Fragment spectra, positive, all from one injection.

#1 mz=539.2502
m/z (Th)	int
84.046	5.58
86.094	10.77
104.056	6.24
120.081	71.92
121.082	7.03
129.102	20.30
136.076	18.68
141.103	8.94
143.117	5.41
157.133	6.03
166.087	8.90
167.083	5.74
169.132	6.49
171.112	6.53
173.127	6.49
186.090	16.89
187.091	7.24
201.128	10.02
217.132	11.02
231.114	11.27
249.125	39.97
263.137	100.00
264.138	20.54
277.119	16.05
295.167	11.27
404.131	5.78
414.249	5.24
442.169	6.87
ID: Best ion formula, uncertain: C28H35N4O7+. This scan alone may not settle the call. Observed at 254 s.
Fragment ions: 129.102 = C6H13N2O+; 136.076 = C8H10NO+; 143.117 = C7H15N2O+; 157.133 = C8H17N2O+; 171.112 = C8H15N2O2+; 173.127 = C8H17N2O2+; 186.090 = C12H12NO+; 217.132 = C13H17N2O+; 249.125 = C16H15N3+•; 263.137 = C14H19N2O3+; 277.119 = C17H15N3O+•; 295.167 = C20H23O2+

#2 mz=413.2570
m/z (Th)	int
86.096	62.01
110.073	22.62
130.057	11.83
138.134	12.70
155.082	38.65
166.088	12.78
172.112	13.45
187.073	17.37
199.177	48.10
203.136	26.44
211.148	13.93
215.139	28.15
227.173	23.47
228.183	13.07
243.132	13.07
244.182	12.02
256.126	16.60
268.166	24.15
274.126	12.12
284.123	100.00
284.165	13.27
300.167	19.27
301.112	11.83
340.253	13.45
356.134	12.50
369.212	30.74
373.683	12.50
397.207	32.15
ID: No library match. No formula scored well. Fragments with one fitting formula: 172.112 C12H14N+, 86.096 C5H12N+. Observed at 255 s.

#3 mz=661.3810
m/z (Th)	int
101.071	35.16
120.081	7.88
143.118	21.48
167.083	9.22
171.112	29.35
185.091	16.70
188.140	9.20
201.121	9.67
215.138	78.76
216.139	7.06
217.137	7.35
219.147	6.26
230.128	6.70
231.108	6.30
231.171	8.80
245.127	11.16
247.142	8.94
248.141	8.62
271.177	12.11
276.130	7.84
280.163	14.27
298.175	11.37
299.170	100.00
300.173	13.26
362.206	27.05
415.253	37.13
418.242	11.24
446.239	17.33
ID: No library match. No formula scored well. Fragments with one fitting formula: 171.112 C8H15N2O2+, 143.118 C7H15N2O+, 101.071 C4H9N2O+. Observed at 248 s.

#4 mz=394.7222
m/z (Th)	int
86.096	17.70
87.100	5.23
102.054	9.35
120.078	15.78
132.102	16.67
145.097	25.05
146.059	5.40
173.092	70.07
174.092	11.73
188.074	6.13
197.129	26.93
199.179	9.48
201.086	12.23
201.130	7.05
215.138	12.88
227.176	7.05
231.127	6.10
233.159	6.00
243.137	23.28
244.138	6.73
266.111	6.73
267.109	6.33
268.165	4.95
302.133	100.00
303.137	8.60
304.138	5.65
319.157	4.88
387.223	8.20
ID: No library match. No formula scored well. Fragments with one fitting formula: 102.054 C4H8NO2+, 86.096 C5H12N+. Observed at 251 s.

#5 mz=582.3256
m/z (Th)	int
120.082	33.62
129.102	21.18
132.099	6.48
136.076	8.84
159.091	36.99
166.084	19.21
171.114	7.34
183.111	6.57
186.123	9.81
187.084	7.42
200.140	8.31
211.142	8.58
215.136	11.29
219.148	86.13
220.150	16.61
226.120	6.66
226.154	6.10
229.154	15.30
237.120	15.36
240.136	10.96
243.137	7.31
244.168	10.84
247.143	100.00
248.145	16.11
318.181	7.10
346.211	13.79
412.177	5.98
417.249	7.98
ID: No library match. No formula scored well. Fragments with one fitting formula: 159.091 C10H11N2+, 136.076 C8H10NO+, 129.102 C6H13N2O+. Observed at 255 s.

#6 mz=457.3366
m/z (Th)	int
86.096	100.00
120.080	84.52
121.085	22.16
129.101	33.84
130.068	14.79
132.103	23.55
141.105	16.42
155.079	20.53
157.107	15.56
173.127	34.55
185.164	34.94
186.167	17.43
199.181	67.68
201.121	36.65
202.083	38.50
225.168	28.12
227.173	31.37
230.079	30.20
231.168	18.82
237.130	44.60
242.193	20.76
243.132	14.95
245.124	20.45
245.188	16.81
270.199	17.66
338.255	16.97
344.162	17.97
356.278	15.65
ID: Best ion formula, uncertain: C23H45N4O5+. This scan alone may not settle the call. Observed at 247 s.
Fragment ions: 86.096 = C5H12N+; 120.080 = C8H10N+; 129.101 = C6H13N2O+; 157.107 = C6H13N4O+; 173.127 = C8H17N2O2+; 185.164 = C10H21N2O+; 199.181 = C11H23N2O+; 243.132 = C11H19N2O4+; 245.124 = C9H17N4O4+; 245.188 = C15H23N3+•; 338.255 = C19H34N2O3+•; 356.278 = C20H38NO4+ (loss of C3H7N3O)

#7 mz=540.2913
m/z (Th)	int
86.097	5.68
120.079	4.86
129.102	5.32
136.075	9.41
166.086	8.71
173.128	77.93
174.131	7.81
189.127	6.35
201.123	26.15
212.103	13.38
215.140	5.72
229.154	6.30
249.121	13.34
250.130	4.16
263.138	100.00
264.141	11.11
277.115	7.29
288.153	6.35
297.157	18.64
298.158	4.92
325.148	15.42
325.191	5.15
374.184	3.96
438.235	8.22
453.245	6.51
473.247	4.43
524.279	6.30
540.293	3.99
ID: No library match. No formula scored well. Fragments with one fitting formula: 173.128 C8H17N2O2+, 166.086 C9H12NO2+, 136.075 C8H10NO+, 86.097 C5H12N+. Observed at 251 s.

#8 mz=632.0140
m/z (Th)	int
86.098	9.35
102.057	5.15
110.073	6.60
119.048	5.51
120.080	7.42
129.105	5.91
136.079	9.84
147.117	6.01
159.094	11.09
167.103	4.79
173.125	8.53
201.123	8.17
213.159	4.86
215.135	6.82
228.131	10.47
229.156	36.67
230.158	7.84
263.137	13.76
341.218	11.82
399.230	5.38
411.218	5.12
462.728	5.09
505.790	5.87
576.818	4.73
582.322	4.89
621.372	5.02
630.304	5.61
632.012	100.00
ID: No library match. No formula scored well. Fragments with one fitting formula: 147.117 C11H15+, 120.080 C8H10N+, 119.048 C8H7O+. Observed at 256 s.

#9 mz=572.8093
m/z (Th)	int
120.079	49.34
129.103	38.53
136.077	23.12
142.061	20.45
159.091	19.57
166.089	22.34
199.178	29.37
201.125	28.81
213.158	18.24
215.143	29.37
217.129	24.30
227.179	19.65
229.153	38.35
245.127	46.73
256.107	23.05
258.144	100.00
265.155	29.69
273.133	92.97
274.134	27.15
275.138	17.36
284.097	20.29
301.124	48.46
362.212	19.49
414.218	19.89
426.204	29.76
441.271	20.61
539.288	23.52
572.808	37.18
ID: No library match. No formula scored well. Fragments with one fitting formula: 159.091 C10H11N2+. Observed at 257 s.

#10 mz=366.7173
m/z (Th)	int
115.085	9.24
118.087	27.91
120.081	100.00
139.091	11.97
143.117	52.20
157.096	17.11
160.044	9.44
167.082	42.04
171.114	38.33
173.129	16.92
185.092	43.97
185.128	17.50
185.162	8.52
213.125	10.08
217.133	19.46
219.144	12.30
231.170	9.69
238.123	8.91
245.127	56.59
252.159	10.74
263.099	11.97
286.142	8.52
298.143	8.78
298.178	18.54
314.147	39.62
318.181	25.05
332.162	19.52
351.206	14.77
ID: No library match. No formula scored well. Fragments with one fitting formula: 143.117 C7H15N2O+, 120.081 C8H10N+. Observed at 255 s.

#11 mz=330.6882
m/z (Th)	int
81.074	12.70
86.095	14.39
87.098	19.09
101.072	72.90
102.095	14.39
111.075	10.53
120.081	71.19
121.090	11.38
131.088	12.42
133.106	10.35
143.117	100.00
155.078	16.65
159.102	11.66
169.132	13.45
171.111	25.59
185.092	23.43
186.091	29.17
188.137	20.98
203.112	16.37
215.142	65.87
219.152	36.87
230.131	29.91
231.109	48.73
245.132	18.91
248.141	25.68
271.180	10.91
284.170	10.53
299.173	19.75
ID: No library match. No formula scored well. Observed at 248 s.

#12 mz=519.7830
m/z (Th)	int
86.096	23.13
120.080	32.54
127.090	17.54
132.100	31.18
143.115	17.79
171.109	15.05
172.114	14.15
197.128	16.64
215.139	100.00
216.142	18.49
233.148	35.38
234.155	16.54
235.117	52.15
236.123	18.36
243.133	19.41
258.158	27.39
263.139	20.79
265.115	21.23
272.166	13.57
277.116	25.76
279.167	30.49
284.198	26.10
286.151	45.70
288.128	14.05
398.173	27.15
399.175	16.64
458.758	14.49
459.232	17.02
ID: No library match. No formula scored well. Fragments with one fitting formula: 86.096 C5H12N+. Observed at 248 s.

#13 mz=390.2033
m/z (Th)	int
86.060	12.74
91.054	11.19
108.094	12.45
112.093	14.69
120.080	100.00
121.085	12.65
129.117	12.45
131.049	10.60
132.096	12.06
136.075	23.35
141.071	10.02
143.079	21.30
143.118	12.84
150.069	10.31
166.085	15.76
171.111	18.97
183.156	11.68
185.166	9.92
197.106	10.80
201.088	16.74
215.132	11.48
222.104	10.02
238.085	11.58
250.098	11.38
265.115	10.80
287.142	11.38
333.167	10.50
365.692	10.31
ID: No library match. No formula scored well. Fragments with one fitting formula: 143.118 C7H15N2O+, 136.075 C8H10NO+, 120.080 C8H10N+, 91.054 C7H7+, 86.060 C4H8NO+. Observed at 254 s.

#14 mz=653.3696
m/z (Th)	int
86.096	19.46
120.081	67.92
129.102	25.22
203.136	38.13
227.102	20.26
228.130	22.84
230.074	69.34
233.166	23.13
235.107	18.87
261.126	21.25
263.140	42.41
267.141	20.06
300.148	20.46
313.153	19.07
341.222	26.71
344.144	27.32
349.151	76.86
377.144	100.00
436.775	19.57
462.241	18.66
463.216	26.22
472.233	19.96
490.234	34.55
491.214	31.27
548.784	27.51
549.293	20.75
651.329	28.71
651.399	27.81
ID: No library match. No formula scored well. Fragments with one fitting formula: 129.102 C6H13N2O+, 86.096 C5H12N+. Observed at 254 s.

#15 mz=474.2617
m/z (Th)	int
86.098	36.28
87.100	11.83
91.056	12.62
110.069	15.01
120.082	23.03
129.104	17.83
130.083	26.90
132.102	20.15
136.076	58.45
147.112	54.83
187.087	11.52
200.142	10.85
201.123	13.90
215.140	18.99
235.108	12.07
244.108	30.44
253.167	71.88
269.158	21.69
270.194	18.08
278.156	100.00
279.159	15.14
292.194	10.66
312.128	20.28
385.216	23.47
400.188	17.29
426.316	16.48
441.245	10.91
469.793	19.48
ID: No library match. No formula scored well. Fragments with one fitting formula: 147.112 C6H15N2O2+, 132.102 C6H14NO2+. Observed at 256 s.

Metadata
Sample origin: Homo sapiens
Acquired on: maXis
Method: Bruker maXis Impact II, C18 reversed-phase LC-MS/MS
Extract: ethyl acetate and methanol
Material: sputum
Clinical group: cystic fibrosis
Study: Longitudinal CF Sputum Samples
